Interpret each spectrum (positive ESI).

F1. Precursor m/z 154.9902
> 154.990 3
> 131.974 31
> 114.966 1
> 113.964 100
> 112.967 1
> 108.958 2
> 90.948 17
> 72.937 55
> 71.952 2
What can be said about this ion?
Likely inorganic or metal-containing ion. (p = 0.80). tR 344 s.

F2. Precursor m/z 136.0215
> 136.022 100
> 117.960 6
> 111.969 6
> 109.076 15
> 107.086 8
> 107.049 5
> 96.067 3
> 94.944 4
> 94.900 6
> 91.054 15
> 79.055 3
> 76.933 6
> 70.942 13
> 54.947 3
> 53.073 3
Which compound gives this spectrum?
Likely inorganic or metal-containing ion. A better scan would help confirm this. (p = 0.78). tR 345 s.

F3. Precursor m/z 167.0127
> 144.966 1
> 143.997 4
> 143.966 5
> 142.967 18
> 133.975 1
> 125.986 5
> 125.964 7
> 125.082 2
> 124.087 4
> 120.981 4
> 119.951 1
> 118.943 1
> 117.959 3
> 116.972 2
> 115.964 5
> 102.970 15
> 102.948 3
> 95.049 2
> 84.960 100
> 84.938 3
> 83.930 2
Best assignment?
Likely inorganic or metal-containing ion. (p = 0.80). tR 345 s.

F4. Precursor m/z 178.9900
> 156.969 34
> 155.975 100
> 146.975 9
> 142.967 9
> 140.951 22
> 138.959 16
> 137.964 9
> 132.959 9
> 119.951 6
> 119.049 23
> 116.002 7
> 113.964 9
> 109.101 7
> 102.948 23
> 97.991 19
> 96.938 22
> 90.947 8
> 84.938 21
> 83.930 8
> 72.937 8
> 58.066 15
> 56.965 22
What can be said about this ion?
Likely inorganic or metal-containing ion. (p = 0.80). tR 351 s.

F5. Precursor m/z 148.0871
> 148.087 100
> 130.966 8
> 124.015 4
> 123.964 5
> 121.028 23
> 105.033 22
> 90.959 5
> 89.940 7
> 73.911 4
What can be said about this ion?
Best ion formula, uncertain: C8H10N3+. A better scan would help confirm this. tR 351 s.

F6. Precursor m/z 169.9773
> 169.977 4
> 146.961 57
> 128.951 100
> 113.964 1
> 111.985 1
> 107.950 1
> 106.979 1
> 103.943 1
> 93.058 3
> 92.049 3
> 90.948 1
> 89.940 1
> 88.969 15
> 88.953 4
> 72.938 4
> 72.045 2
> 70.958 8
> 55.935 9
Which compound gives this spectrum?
Likely inorganic or metal-containing ion. (p = 0.80). tR 351 s.

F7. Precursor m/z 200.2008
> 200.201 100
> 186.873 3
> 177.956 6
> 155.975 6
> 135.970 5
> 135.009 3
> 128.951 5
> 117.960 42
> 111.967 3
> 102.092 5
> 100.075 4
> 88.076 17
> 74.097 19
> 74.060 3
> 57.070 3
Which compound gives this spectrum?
Ion formula C12H26NO+; adduct and structure open. A better scan would help confirm this. tR 356 s.

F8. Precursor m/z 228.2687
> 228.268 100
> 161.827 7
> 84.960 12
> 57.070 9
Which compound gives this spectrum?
Ion formula C15H34N+; adduct and structure open. tR 357 s.

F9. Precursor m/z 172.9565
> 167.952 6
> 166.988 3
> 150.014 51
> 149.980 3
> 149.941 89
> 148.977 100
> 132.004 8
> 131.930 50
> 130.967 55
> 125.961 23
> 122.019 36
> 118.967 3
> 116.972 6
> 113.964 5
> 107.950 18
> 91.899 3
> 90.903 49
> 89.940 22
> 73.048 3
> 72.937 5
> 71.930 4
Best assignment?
Likely inorganic or metal-containing ion. (p = 0.80). tR 358 s.

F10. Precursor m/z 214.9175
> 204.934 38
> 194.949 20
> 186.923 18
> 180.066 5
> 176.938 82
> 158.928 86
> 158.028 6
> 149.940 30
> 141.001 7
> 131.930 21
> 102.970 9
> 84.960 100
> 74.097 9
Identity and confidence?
Likely inorganic or metal-containing ion. (p = 0.80). tR 359 s.

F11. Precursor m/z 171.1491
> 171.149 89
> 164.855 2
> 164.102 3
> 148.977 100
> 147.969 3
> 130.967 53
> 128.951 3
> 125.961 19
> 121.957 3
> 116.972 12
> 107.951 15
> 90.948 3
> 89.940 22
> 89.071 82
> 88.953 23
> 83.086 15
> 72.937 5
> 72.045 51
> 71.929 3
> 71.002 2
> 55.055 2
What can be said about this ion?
Best ion formula, uncertain: C9H19N2O+. Much of the strong signal is not assigned to this ion. tR 360 s.

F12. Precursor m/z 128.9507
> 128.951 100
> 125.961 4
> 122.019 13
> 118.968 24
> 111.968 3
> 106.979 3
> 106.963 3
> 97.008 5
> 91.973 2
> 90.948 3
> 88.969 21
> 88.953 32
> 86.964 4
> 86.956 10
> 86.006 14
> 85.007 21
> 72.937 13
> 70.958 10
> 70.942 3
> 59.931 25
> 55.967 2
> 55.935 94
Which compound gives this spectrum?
Likely inorganic or metal-containing ion. (p = 0.80). tR 360 s.

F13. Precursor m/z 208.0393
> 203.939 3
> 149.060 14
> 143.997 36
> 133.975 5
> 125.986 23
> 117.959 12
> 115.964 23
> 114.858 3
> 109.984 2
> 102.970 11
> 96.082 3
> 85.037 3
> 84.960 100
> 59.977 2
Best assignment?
Probably not a sample metabolite as such: calcium adduct ion, CaC7H10N3O2+. (p = 0.80). tR 361 s.

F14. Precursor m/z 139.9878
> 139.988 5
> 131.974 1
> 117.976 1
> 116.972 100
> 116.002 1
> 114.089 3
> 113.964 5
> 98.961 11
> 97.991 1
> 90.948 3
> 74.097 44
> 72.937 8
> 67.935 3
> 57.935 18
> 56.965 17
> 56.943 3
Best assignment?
Likely inorganic or metal-containing ion. A better scan would help confirm this. (p = 0.78). tR 362 s.

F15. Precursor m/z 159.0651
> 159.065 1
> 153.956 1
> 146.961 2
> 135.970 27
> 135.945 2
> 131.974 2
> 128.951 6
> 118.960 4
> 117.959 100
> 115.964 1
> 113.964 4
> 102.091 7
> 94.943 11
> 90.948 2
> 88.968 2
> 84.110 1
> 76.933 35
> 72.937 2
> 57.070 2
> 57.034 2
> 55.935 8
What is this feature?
Likely inorganic or metal-containing ion. (p = 0.80). tR 365 s.

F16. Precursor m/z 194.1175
> 194.118 100 "C11H16NO2+ precursor"
> 148.977 2
> 139.112 1
> 136.047 3
> 135.044 63 "C8H7O2+ loss of C3H9N"
> 130.989 1
> 130.966 1
> 129.979 1
> 112.978 2
> 112.967 2
> 111.968 4
> 107.049 2
> 71.952 4
> 70.942 1
> 59.073 1
> 58.961 1
> 58.066 18 "C3H8N+"
What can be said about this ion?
Tentatively (4-carboxyphenyl)methyl-trimethylazanium, C[N+](C)(C)Cc1ccc(C(=O)O)cc1 (C11H16NO2, [M]+). (p = 0.57). tR 368 s.
Structure candidates for C11H16NO2 [M]+, most likely first: (4-carboxyphenyl)methyl-trimethylazanium, C[N+](C)(C)Cc1ccc(C(=O)O)cc1 (57%) | (3-carboxyphenyl)methyl-trimethylazanium, C[N+](C)(C)Cc1cccc(C(=O)O)c1 (6%) | not listed (37%)

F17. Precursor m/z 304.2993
> 304.300 100 "C21H38N+ precursor"
> 258.884 3
> 212.237 35 "C14H30N+ loss of C7H8"
> 91.054 67 "C7H7+"
> 84.960 2
> 58.066 22 "C3H8N+"
Identity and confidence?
[M]+ of C21H38N; probably Benzododecinium, CCCCCCCCCCCC[N+](C)(C)Cc1ccccc1 or a near isomer. Class: Benzene and substituted derivatives. (p = 0.76). tR 371 s.
Structure candidates for C21H38N [M]+, most likely first: Benzododecinium, CCCCCCCCCCCC[N+](C)(C)Cc1ccccc1 (76%) | not listed (24%)

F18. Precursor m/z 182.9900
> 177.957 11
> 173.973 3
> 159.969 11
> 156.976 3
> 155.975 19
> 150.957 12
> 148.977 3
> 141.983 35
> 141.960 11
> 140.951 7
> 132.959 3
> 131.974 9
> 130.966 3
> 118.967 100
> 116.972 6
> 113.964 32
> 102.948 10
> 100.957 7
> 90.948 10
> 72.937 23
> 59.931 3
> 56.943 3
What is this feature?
Likely inorganic or metal-containing ion. (p = 0.80). tR 372 s.

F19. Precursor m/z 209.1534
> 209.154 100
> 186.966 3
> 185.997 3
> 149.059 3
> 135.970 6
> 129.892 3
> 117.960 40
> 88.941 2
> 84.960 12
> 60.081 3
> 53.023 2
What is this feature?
Ion formula C13H21O2+; adduct and structure open. A better scan would help confirm this. tR 373 s.

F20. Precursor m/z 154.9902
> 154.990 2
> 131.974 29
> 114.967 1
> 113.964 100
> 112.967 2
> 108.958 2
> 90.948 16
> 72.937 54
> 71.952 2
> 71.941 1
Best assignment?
Likely inorganic or metal-containing ion. (p = 0.80). tR 374 s.

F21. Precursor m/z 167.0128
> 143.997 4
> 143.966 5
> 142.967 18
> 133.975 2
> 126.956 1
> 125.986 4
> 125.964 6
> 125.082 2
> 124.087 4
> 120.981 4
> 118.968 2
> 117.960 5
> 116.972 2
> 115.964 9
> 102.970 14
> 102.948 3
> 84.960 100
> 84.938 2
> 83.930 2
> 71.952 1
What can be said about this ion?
Likely inorganic or metal-containing ion. (p = 0.80). tR 375 s.

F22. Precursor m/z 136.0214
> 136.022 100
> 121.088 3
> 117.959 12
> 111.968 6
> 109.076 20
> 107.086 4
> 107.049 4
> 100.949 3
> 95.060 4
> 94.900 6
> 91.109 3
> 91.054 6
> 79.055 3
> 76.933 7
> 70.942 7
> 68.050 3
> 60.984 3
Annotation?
Likely inorganic or metal-containing ion. A better scan would help confirm this. (p = 0.78). tR 375 s.

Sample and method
Acquired on: Q Exactive
Sample metadata: run type: blank
Data set: ABX 3D Mouse Plates 22-28
Repository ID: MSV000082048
